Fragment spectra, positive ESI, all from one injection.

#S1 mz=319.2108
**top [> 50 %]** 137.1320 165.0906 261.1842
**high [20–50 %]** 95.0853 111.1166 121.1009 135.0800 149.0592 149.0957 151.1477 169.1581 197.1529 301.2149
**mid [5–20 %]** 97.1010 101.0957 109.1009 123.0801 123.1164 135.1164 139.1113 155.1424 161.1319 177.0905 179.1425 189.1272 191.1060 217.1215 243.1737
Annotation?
By mass alone: 151.1477 C11H19+, 137.1320 C10H17+, 123.1164 C9H15+, 121.1009 C9H13+, 111.1166 C8H15+, 109.1009 C8H13+, 97.1010 C7H13+, 95.0853 C7H11+. Formula candidates: C17H27N4O2+ 0.13. Eluted at 888 s.

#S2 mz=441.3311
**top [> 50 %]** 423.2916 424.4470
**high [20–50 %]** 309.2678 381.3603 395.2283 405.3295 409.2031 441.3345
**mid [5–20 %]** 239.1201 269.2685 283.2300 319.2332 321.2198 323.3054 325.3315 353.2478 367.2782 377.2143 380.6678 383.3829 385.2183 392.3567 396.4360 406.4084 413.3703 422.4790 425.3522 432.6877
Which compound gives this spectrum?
Ion formula C24H45N2O5+; adduct and structure open. Another ion of the same compound would help confirm this. Some main peaks are unassigned, so the spectrum may be mixed. Eluted at 897 s.

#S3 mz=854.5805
**top [> 50 %]** 133.0855 [C6H13O3+] 247.2048 [C17H27O+] 291.2310 [C19H31O2+]
**mid [5–20 %]** 103.0387 [C4H7O3+] 121.0645 [C8H9O+] 131.0698 [C6H11O3+] 147.0799 [C10H11O+] 149.0955 [C10H13O+] 163.1113 [C11H15O+] 165.0905 [C10H13O2+] 175.0961 [C8H15O4+] 177.1116 [C8H17O4+] 273.2206 [C19H29O+]
**low [≤ 5 %]** 117.0908 [C6H13O2+] 135.0800 [C9H11O+] 167.1065 191.1062 [C12H15O2+] 193.1222 [C12H17O2+] 209.1166 [C12H17O3+] 211.1319 261.2197 289.2513
Annotation?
[M+NH4]+ of C43H80O15; a weak lead is CCCCCCCCCc1ccc(OCCOCCOCCOCCOCCOCCOCCOCCOCCOCCOCCOCCOCCOCCO)cc1 or something close to it. Class: Phenol ethers. Eluted at 897 s.
Chance of each structure for C43H80O15 [M+NH4]+: CCCCCCCCCc1ccc(OCCOCCOCCOCCOCCOCCOCCOCCOCCOCCOCCOCCOCCOCCO)cc1 (15%); CCC(C)CCC(CC)c1ccc(OCCOCCOCCOCCOCCOCCOCCOCCOCCOCCOCCOCCOCCOCCO)cc1 (4%); CCCCCCC(C)(C)c1ccc(OCCOCCOCCOCCOCCOCCOCCOCCOCCOCCOCCOCCOCCOCCO)cc1 (3%); other (78%)

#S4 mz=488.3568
**top [> 50 %]** 121.0644 [C8H9O+] 133.0854 165.0905 [C10H13O2+] 233.1893 [C16H25O+] 277.2154
**high [20–50 %]** 147.0799 [C10H11O+] 209.1164 [C12H17O3+]
**mid [5–20 %]** 103.0388 [C4H7O3+] 140.1429 149.0956 [C10H13O+] 163.1114 [C11H15O+] 177.1116 359.2050 [C18H31O7+]
**low [≤ 5 %]** 93.0698 119.0489 [C8H7O+] 123.0798 135.0802 141.1465 167.1060 191.1060 271.1529 [C14H23O5+] 315.1790 348.2861 374.3020 460.4104
Identity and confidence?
[M+NH4]+ of C26H46O7; a weak lead is CC(C)(C)CC(C)(C)c1ccc(OCCOCCOCCOCCOCCOCCO)cc1 or something close to it. Eluted at 899 s.
Chance of each structure for C26H46O7 [M+NH4]+: CC(C)(C)CC(C)(C)c1ccc(OCCOCCOCCOCCOCCOCCO)cc1 (41%); other (59%)

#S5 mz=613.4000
**top [> 50 %]** 298.1623 [C15H24NO5+] 399.3110 [C23H43O5+] 481.3568
**high [20–50 %]** 216.0662 [C12H10NO3+] 416.2181 538.3906
**mid [5–20 %]** 166.1665 198.1210 355.1531 356.1227 [C15H20N2O8+•] 357.0837 358.0676 541.3034 546.8834 595.5248 596.4082 604.6121
**low [≤ 5 %]** 316.1537 [C18H22NO4+] 406.2814 460.4880 482.3392 500.5665 539.3777 547.5071 553.5276 555.4051 581.3853 594.5771
Which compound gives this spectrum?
Likely formula C32H56N2O9 ([M+H]+, ion C32H57N2O9+). A better scan would help confirm this. Eluted at 902 s.

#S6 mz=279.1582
**top [> 50 %]** 149.0229 [C8H5O3+]
**mid [5–20 %]** 95.0853 [C7H11+] 109.1009 [C8H13+] 121.1007 [C9H13+] 123.1164 [C9H15+] 261.2206
**low [≤ 5 %]** 107.0853 111.0800 123.0798 135.0804 135.1165 137.0955 [C9H13O+] 137.1321 139.1112 149.1328 151.1469 153.0904 163.1108 163.1470 167.1065 177.1267 181.1218 195.1373 209.1528 221.1898 243.2107
Identity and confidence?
Likely formula C16H22O4 ([M+H]+, ion C16H23O4+). Class: Benzene and substituted derivatives. Eluted at 902 s.
Chance of each structure for C16H22O4 [M+H]+: Dibutyl phthalate, CCCCOC(=O)c1ccccc1C(=O)OCCCC (30%); Diisobutyl phthalate, CC(C)COC(=O)c1ccccc1C(=O)OCC(C)C (7%); MEHP, CCCCC(CC)COC(=O)c1ccccc1C(=O)O (5%); other (58%)

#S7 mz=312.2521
**top [> 50 %]** 183.1022 [C10H15O3+]
**mid [5–20 %]** 281.3198 294.2601 295.2684
**low [≤ 5 %]** 263.2302 270.2650 284.3453
Annotation?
Ion formula probably C18H34NO3+. Eluted at 904 s.

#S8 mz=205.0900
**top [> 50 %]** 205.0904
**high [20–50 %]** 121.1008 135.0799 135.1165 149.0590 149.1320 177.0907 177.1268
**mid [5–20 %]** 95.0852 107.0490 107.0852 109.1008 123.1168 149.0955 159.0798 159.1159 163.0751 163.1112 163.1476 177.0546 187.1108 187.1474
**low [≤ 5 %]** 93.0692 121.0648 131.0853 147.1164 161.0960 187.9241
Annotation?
By mass alone: 159.1159 C12H15+, 131.0853 C10H11+, 123.1168 C9H15+, 109.1008 C8H13+, 95.0852 C7H11+. Eluted at 906 s.

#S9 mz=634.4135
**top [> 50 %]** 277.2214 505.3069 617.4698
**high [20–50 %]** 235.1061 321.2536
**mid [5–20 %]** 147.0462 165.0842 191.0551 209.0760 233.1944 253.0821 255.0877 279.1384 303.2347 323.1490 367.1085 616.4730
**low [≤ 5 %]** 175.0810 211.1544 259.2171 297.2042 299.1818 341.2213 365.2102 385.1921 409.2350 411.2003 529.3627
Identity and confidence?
Ion formula C32H60NO11+; adduct and structure open. A better scan would help confirm this. Some main peaks are unassigned, so the spectrum may be mixed. Eluted at 910 s.

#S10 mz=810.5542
**top [> 50 %]** 133.0855 [C6H13O3+] 247.2049 [C17H27O+] 291.2310 [C19H31O2+]
**mid [5–20 %]** 103.0388 [C4H7O3+] 121.0645 [C8H9O+] 131.0700 [C6H11O3+] 147.0800 [C10H11O+] 149.0957 [C10H13O+] 163.1111 [C11H15O+] 165.0907 [C10H13O2+] 175.0960 [C8H15O4+] 177.1117 [C8H17O4+] 191.1064 [C12H15O2+] 193.1219 [C12H17O2+] 207.9975 209.1165 [C12H17O3+] 273.2203 [C19H29O+]
**low [≤ 5 %]** 117.0908 135.0799 167.1066 184.0732 211.1323 221.1383 233.1895 261.2206 277.2158 289.2521 [C20H33O+] 317.2463
Annotation?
[M+NH4]+ of C41H76O14; a weak lead is CCCCCCCCCc1ccc(OCCOCCOCCOCCOCCOCCOCCOCCOCCOCCOCCOCCOCCO)cc1 or something close to it. Class: Phenol ethers. Eluted at 910 s.
Chance of each structure for C41H76O14 [M+NH4]+: CCCCCCCCCc1ccc(OCCOCCOCCOCCOCCOCCOCCOCCOCCOCCOCCOCCOCCO)cc1 (28%); CCC(C)CCC(CC)c1ccc(OCCOCCOCCOCCOCCOCCOCCOCCOCCOCCOCCOCCOCCO)cc1 (6%); CCCCCCC(C)(C)c1ccc(OCCOCCOCCOCCOCCOCCOCCOCCOCCOCCOCCOCCOCCO)cc1 (5%); CCCCCC(C)(CC)c1ccc(OCCOCCOCCOCCOCCOCCOCCOCCOCCOCCOCCOCCOCCO)cc1 (4%); other (57%)

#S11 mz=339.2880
**top [> 50 %]** 217.1216 321.2777 [C21H37O2+ (H2O lost)]
**high [20–50 %]** 109.1009 [C8H13+] 123.1165 [C9H15+] 151.1477 [C11H19+] 189.0905
**mid [5–20 %]** 95.0853 [C7H11+] 97.1010 [C7H13+] 111.0802 [C7H11O+] 111.1166 [C8H15+] 121.1009 [C9H13+] 135.1164 [C10H15+] 137.0957 [C9H13O+] 137.1321 [C10H17+] 139.1113 [C9H15O+] 149.1321 [C11H17+] 163.1476 [C12H19+] 179.1426 [C12H19O+] 191.1788 [C14H23+] 303.2674 [C21H35O+ (2 H2O lost)]
**low [≤ 5 %]** 127.1113 [C8H15O+] 149.0592 177.1632 [C13H21+] 189.1272 269.1267 275.2722 285.2566 [C21H33+ (3 H2O lost)] 303.2284
What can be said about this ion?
Ion formula C21H39O3+; adduct and structure open. Eluted at 911 s.

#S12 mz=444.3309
**top [> 50 %]** 133.0855 165.0906 [C10H13O2+] 315.1794 [C16H27O6+]
**high [20–50 %]** 121.0645 [C8H9O+] 209.1165 [C12H17O3+] 277.2154
**mid [5–20 %]** 147.0798 [C10H11O+] 177.1117 227.1269 [C12H19O4+] 233.1893 [C16H25O+] 271.1527 [C14H23O5+] 427.3045 [C24H43O6+ (NH3 lost)]
**low [≤ 5 %]** 321.2417
Annotation?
[M+NH4]+ of C24H42O6; best candidate, uncertain: CC(C)(C)CC(C)(C)c1ccc(OCCOCCOCCOCCOCCO)cc1. Class: Benzene and substituted derivatives. Eluted at 922 s.
Chance of each structure for C24H42O6 [M+NH4]+: CC(C)(C)CC(C)(C)c1ccc(OCCOCCOCCOCCOCCO)cc1 (58%); CCCCCC(C)(C)c1ccc(OCCOCCOCCOCCOCCO)cc1 (4%); other (38%)

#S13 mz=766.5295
**top [> 50 %]** 133.0855 [C6H13O3+] 247.2048 [C17H27O+] 291.2310 [C19H31O2+]
**high [20–50 %]** 177.1117 [C8H17O4+]
**mid [5–20 %]** 103.0387 [C4H7O3+] 121.0645 [C8H9O+] 131.0699 [C6H11O3+] 147.0799 [C10H11O+] 149.0956 [C10H13O+] 163.1114 [C11H15O+] 165.0906 [C10H13O2+] 175.0960 [C8H15O4+] 191.1062 [C12H15O2+] 209.1167 [C12H17O3+] 273.2203 [C19H29O+]
**low [≤ 5 %]** 115.0751 [C6H11O2+] 117.0907 135.0801 167.1065 193.1220 [C12H17O2+] 211.1321 221.1381 277.2155 289.2516 [C20H33O+] 317.2465 335.2568
Identity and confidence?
[M+NH4]+ of C39H72O13; a weak lead is CCCCCCCCCc1ccc(OCCOCCOCCOCCOCCOCCOCCOCCOCCOCCOCCOCCO)cc1 or something close to it. Class: Phenol ethers. Eluted at 924 s.
Chance of each structure for C39H72O13 [M+NH4]+: CCCCCCCCCc1ccc(OCCOCCOCCOCCOCCOCCOCCOCCOCCOCCOCCOCCO)cc1 (25%); CCC(C)CCC(CC)c1ccc(OCCOCCOCCOCCOCCOCCOCCOCCOCCOCCOCCOCCO)cc1 (4%); CCCCCCC(C)(C)c1ccc(OCCOCCOCCOCCOCCOCCOCCOCCOCCOCCOCCOCCO)cc1 (3%); other (68%)

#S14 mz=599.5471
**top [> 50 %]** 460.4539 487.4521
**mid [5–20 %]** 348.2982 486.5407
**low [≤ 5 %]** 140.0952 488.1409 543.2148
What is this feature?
Ion formula probably C35H67N8+. A better scan would help confirm this. Eluted at 926 s.

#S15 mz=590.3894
**top [> 50 %]** 461.2385 [C22H37O10+] 573.3784
**high [20–50 %]** 235.0839 [C12H13NO4+•] 277.1945 [C21H25+] 321.2057 [C19H29O4+]
**mid [5–20 %]** 147.0025 165.0469 191.0426 209.0544 233.1311 [C18H17+] 253.0781 279.1013 [C18H15O3+] 297.1037 323.2200 [C19H31O4+]
**low [≤ 5 %]** 211.0950 255.1155 259.1802 303.2547 341.1988 365.2332 367.1890 373.2607 385.2199 409.2921 429.1222 574.0851
Which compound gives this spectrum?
Ion formula C30H56NO10+; adduct and structure open. Class: Benzene and substituted derivatives. A better scan would help confirm this. Eluted at 929 s.

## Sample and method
Organism or sample type: Homo sapiens
Instrument: LTQ Orbitrap Velos
Sample metadata: time: 36 h; method: lipidomics LC-MS/MS, HSST3 column, positive mode; treatment: mock infection (control); material: primary lung fibroblasts
Dataset: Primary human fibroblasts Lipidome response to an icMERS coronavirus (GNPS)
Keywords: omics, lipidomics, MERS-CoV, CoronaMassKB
